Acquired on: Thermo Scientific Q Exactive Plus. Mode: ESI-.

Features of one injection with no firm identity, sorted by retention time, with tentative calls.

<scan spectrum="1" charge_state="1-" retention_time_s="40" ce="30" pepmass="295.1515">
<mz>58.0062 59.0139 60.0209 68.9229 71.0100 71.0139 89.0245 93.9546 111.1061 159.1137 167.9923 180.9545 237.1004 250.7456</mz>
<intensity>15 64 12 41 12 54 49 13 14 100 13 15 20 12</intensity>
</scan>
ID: Ranked ion formulas (unconfirmed): C11H23N2O7- 0.68. Under C11H23N2O7-: main product ions: 159.1137 C7H15N2O2-, 89.0245 C3H5O3-, 71.0139 C3H3O2-, 59.0139 C2H3O2-. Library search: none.

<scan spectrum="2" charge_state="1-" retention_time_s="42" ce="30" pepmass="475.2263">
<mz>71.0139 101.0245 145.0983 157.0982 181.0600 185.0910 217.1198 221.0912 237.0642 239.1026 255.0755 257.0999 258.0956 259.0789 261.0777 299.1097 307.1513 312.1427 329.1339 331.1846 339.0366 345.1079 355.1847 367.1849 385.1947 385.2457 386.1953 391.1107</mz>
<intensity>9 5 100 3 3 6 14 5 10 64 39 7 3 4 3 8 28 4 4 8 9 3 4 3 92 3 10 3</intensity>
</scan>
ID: Formula: undetermined. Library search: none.

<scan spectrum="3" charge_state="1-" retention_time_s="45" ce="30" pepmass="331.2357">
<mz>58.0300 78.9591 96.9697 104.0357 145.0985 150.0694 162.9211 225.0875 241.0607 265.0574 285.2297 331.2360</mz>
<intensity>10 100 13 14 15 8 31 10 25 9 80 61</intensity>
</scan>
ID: Neutral losses: CH2O2 to 285.2297. Formula: undetermined. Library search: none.
